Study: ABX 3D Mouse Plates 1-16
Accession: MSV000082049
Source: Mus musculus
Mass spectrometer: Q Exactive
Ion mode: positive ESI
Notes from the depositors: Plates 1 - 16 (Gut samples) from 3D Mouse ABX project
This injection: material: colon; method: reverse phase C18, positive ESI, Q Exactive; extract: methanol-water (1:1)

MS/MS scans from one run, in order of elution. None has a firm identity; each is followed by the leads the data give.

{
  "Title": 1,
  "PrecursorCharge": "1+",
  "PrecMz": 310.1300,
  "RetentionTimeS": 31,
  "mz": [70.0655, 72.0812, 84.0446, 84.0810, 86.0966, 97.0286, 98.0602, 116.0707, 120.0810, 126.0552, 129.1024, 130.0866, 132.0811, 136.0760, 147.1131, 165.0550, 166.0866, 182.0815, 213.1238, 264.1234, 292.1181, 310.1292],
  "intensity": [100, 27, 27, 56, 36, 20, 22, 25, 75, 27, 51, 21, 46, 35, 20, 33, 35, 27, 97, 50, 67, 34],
  "ann": ["C4H8N+", "C4H10N+", "C4H6NO+", "C5H10N+", "C5H12N+", "C5H5O2+", "C5H8NO+", "C5H10NO2+", "C8H10N+", "C6H8NO2+", "", "C6H12NO2+", "C9H10N+", "C8H10NO+", "", "C9H9O3+", "C9H12NO2+", "C9H12NO3+", "", "C14H18NO4+ loss of CH2O2", "C15H18NO5+ loss of H2O", "C15H20NO6+ precursor"]
}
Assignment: Tentative composition C15H20NO6+.

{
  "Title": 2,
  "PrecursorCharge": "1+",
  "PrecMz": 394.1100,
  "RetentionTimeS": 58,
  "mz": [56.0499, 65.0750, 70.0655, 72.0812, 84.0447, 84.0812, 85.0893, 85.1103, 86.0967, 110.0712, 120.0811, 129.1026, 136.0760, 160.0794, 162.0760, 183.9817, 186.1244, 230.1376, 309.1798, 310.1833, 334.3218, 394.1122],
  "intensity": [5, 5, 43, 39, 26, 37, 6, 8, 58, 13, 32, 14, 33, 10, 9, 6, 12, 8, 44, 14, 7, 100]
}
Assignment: Low-mass fragments fit 136.0760 C8H10NO+, 129.1026 C6H13N2O+, 120.0811 C8H10N+, 110.0712 C5H8N3+, 86.0967 C5H12N+, 84.0812 C5H10N+, 84.0447 C4H6NO+, 72.0812 C4H10N+, 70.0655 C4H8N+, 56.0499 C3H6N+.

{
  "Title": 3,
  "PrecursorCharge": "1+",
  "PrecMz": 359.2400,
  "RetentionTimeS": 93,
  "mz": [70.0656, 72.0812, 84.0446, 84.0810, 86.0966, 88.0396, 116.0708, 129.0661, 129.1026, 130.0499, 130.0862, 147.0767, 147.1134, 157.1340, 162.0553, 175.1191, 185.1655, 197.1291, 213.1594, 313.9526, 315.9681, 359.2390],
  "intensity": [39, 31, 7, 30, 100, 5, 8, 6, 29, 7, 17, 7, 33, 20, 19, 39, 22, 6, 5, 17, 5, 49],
  "ann": ["C4H8N+", "C4H10N+", "C4H6NO+", "C5H10N+", "C5H12N+", "C3H6NO2+", "C5H10NO2+", "C5H9N2O2+", "C6H13N2O+", "C5H8NO3+", "C6H12NO2+", "C5H11N2O3+", "C6H15N2O2+", "C8H17N2O+", "C9H8NO2+", "C6H15N4O2+", "C10H21N2O+", "C10H17N2O2+", "C11H21N2O2+", "", "", "C15H31N6O4+ precursor"]
}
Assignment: [M+H]+ of C15H30N6O4; a weak lead is alanylleucylarginine, CC(C)CC(NC(=O)C(C)N)C(=O)NC(CCCN=C(N)N)C(=O)O or something close to it.
Ranked candidates for C15H30N6O4 [M+H]+: leucylalanylarginine, CC(C)CC(N)C(=O)NC(C)C(=O)NC(CCCN=C(N)N)C(=O)O 0.06 | alanylleucylarginine, CC(C)CC(NC(=O)C(C)N)C(=O)NC(CCCN=C(N)N)C(=O)O 0.05 | something else 0.89

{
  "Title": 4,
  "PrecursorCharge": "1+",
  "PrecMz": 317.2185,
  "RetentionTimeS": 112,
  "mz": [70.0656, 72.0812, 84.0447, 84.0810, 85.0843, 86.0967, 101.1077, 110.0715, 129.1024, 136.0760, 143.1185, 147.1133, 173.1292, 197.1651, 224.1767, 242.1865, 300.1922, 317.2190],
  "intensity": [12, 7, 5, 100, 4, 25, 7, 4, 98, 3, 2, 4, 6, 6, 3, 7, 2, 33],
  "ann": ["C4H8N+", "C4H10N+", "C4H6NO+", "C5H10N+", "", "C5H12N+", "C5H13N2+", "C5H8N3+", "C6H13N2O+", "", "", "C6H15N2O2+", "C8H17N2O2+", "C11H21N2O+", "", "C12H24N3O2+ loss of C2H5NO2", "", "C14H29N4O4+ precursor"]
}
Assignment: [M+H]+ of C14H28N4O4; a weak lead is isoleucylglycyllysine, CCC(C)C(N)C(=O)NCC(=O)NC(CCCCN)C(=O)O or something close to it.
Ranked candidates for C14H28N4O4 [M+H]+: leucylglycyllysine, CC(C)CC(N)C(=O)NCC(=O)NC(CCCCN)C(=O)O 0.15 | isoleucylglycyllysine, CCC(C)C(N)C(=O)NCC(=O)NC(CCCCN)C(=O)O 0.06 | something else 0.79

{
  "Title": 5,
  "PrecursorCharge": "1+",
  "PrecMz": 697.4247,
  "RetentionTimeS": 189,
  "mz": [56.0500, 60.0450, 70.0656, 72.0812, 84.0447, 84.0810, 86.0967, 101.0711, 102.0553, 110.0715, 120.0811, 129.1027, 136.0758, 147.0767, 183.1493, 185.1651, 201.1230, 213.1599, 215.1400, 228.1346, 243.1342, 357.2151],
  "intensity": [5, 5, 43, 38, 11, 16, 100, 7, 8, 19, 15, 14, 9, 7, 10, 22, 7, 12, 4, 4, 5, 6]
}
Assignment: Low-mass fragments fit 147.0767 C5H11N2O3+, 136.0758 C8H10NO+, 129.1027 C6H13N2O+, 120.0811 C8H10N+, 110.0715 C5H8N3+, 102.0553 C4H8NO2+, 101.0711 C4H9N2O+, 86.0967 C5H12N+, 84.0810 C5H10N+, 84.0447 C4H6NO+, 72.0812 C4H10N+, 70.0656 C4H8N+.

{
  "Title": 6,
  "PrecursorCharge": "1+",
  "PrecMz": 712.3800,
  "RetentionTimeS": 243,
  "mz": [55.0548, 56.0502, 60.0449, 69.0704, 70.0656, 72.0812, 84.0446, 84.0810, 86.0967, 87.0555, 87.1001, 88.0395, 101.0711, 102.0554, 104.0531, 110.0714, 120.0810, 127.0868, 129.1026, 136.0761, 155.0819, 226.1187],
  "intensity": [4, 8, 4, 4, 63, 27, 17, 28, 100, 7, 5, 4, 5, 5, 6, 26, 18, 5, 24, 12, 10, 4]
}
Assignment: Low-mass fragments fit 155.0819 C7H11N2O2+, 136.0761 C8H10NO+, 129.1026 C6H13N2O+, 127.0868 C6H11N2O+, 120.0810 C8H10N+, 110.0714 C5H8N3+, 87.0555 C3H7N2O+, 86.0967 C5H12N+, 84.0810 C5H10N+, 84.0446 C4H6NO+, 72.0812 C4H10N+, 70.0656 C4H8N+, 56.0502 C3H6N+.

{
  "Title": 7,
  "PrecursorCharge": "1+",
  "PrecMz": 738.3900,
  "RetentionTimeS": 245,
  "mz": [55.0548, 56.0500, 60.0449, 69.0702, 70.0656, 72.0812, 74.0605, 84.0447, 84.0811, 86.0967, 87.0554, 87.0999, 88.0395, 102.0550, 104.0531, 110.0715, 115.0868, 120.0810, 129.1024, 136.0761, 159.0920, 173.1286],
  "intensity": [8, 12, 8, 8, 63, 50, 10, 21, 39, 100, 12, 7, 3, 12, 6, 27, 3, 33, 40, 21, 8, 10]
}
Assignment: Low-mass fragments fit 173.1286 C8H17N2O2+, 159.0920 C10H11N2+, 136.0761 C8H10NO+, 129.1024 C6H13N2O+, 120.0810 C8H10N+, 110.0715 C5H8N3+, 102.0550 C4H8NO2+, 87.0554 C3H7N2O+, 86.0967 C5H12N+, 84.0811 C5H10N+, 84.0447 C4H6NO+, 74.0605 C3H8NO+, 72.0812 C4H10N+, 70.0656 C4H8N+, 69.0702 C5H9+, 60.0449 C2H6NO+, 56.0500 C3H6N+, 55.0548 C4H7+.

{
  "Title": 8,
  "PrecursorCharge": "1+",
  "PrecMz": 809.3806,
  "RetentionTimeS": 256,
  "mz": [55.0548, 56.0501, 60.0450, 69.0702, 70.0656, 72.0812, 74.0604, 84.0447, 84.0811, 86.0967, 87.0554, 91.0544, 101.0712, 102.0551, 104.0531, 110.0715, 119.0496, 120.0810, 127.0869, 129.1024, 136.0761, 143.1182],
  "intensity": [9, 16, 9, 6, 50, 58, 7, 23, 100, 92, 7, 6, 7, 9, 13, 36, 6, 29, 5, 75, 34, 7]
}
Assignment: Low-mass fragments fit 143.1182 C7H15N2O+, 136.0761 C8H10NO+, 129.1024 C6H13N2O+, 127.0869 C6H11N2O+, 120.0810 C8H10N+, 110.0715 C5H8N3+, 102.0551 C4H8NO2+, 101.0712 C4H9N2O+, 91.0544 C7H7+, 87.0554 C3H7N2O+, 86.0967 C5H12N+, 84.0811 C5H10N+, 84.0447 C4H6NO+, 74.0604 C3H8NO+, 72.0812 C4H10N+, 70.0656 C4H8N+, 69.0702 C5H9+, 60.0450 C2H6NO+, 56.0501 C3H6N+, 55.0548 C4H7+.

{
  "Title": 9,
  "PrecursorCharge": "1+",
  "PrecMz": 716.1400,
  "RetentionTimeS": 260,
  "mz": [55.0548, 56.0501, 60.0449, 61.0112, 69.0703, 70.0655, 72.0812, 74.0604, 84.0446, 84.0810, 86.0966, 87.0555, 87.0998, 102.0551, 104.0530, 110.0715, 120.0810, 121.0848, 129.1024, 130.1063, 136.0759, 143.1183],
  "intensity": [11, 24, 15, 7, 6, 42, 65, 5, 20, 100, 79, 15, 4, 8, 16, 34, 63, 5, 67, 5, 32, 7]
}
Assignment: Low-mass fragments fit 143.1183 C7H15N2O+, 136.0759 C8H10NO+, 129.1024 C6H13N2O+, 120.0810 C8H10N+, 110.0715 C5H8N3+, 102.0551 C4H8NO2+, 87.0555 C3H7N2O+, 86.0966 C5H12N+, 84.0810 C5H10N+, 84.0446 C4H6NO+, 74.0604 C3H8NO+, 72.0812 C4H10N+, 70.0655 C4H8N+, 69.0703 C5H9+, 60.0449 C2H6NO+, 56.0501 C3H6N+, 55.0548 C4H7+.

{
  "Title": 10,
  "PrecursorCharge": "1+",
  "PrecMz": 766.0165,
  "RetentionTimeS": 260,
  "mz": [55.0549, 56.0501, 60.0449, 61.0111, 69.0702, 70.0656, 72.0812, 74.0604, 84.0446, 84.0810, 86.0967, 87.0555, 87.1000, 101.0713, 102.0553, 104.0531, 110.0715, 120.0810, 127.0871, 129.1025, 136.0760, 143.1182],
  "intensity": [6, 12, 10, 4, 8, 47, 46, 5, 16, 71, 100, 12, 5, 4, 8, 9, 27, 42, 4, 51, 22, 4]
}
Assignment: Low-mass fragments fit 136.0760 C8H10NO+, 129.1025 C6H13N2O+, 120.0810 C8H10N+, 110.0715 C5H8N3+, 102.0553 C4H8NO2+, 87.0555 C3H7N2O+, 86.0967 C5H12N+, 84.0810 C5H10N+, 84.0446 C4H6NO+, 72.0812 C4H10N+, 70.0656 C4H8N+, 69.0702 C5H9+, 60.0449 C2H6NO+, 56.0501 C3H6N+, 55.0549 C4H7+.

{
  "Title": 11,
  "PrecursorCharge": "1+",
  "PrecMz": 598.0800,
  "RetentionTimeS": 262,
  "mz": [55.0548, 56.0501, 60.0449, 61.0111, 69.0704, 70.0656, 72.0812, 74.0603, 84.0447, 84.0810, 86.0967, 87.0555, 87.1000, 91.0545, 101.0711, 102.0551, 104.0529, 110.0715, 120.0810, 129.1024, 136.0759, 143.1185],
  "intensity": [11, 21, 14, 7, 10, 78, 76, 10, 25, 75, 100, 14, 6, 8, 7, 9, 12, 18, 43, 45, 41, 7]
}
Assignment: Low-mass fragments fit 143.1185 C7H15N2O+, 136.0759 C8H10NO+, 129.1024 C6H13N2O+, 120.0810 C8H10N+, 110.0715 C5H8N3+, 102.0551 C4H8NO2+, 101.0711 C4H9N2O+, 91.0545 C7H7+, 87.0555 C3H7N2O+, 86.0967 C5H12N+, 84.0810 C5H10N+, 84.0447 C4H6NO+, 74.0603 C3H8NO+, 72.0812 C4H10N+, 70.0656 C4H8N+, 69.0704 C5H9+, 60.0449 C2H6NO+, 56.0501 C3H6N+, 55.0548 C4H7+.

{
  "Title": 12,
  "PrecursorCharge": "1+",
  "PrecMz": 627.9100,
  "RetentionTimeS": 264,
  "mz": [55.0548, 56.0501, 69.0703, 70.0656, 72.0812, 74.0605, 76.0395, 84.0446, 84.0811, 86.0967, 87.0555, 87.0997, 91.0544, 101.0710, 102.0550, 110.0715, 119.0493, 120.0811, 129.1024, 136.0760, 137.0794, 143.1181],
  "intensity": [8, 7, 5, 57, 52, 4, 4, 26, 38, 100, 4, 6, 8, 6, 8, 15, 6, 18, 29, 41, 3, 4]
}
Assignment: Low-mass fragments fit 136.0760 C8H10NO+, 129.1024 C6H13N2O+, 120.0811 C8H10N+, 110.0715 C5H8N3+, 102.0550 C4H8NO2+, 101.0710 C4H9N2O+, 91.0544 C7H7+, 86.0967 C5H12N+, 84.0811 C5H10N+, 84.0446 C4H6NO+, 72.0812 C4H10N+, 70.0656 C4H8N+, 69.0703 C5H9+, 56.0501 C3H6N+, 55.0548 C4H7+.

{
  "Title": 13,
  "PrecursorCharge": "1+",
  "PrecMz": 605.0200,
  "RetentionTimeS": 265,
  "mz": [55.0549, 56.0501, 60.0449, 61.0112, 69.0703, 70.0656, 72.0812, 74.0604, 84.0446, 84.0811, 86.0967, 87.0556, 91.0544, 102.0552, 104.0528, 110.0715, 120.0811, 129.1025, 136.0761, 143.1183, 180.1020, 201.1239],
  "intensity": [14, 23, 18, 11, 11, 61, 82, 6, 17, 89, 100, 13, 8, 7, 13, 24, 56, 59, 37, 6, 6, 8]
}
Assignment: Low-mass fragments fit 143.1183 C7H15N2O+, 136.0761 C8H10NO+, 129.1025 C6H13N2O+, 120.0811 C8H10N+, 110.0715 C5H8N3+, 102.0552 C4H8NO2+, 91.0544 C7H7+, 87.0556 C3H7N2O+, 86.0967 C5H12N+, 84.0811 C5H10N+, 84.0446 C4H6NO+, 74.0604 C3H8NO+, 72.0812 C4H10N+, 70.0656 C4H8N+, 69.0703 C5H9+, 60.0449 C2H6NO+, 56.0501 C3H6N+, 55.0549 C4H7+.

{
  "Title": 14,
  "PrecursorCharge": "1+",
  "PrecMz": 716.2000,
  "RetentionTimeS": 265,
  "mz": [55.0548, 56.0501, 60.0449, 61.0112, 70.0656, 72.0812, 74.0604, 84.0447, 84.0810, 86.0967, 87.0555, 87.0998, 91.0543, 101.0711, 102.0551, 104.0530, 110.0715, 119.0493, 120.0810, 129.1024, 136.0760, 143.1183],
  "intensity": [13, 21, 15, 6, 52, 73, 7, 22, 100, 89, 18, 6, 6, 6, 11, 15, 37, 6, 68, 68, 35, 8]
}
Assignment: Low-mass fragments fit 143.1183 C7H15N2O+, 136.0760 C8H10NO+, 129.1024 C6H13N2O+, 120.0810 C8H10N+, 110.0715 C5H8N3+, 102.0551 C4H8NO2+, 101.0711 C4H9N2O+, 91.0543 C7H7+, 87.0555 C3H7N2O+, 86.0967 C5H12N+, 84.0810 C5H10N+, 84.0447 C4H6NO+, 74.0604 C3H8NO+, 72.0812 C4H10N+, 70.0656 C4H8N+, 60.0449 C2H6NO+, 56.0501 C3H6N+, 55.0548 C4H7+. Candidate ion formulas, none certain: C25H38N3O21+ (94% of fragment height).

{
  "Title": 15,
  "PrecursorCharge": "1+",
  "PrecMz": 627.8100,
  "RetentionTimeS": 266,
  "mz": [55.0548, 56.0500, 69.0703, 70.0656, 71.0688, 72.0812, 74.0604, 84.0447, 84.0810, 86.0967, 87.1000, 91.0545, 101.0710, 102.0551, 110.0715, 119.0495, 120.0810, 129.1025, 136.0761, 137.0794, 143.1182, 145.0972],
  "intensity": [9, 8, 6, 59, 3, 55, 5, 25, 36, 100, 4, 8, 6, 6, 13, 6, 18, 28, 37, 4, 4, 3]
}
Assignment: Low-mass fragments fit 136.0761 C8H10NO+, 129.1025 C6H13N2O+, 120.0810 C8H10N+, 110.0715 C5H8N3+, 102.0551 C4H8NO2+, 101.0710 C4H9N2O+, 91.0545 C7H7+, 86.0967 C5H12N+, 84.0810 C5H10N+, 84.0447 C4H6NO+, 74.0604 C3H8NO+, 72.0812 C4H10N+, 70.0656 C4H8N+, 69.0703 C5H9+, 56.0500 C3H6N+, 55.0548 C4H7+.
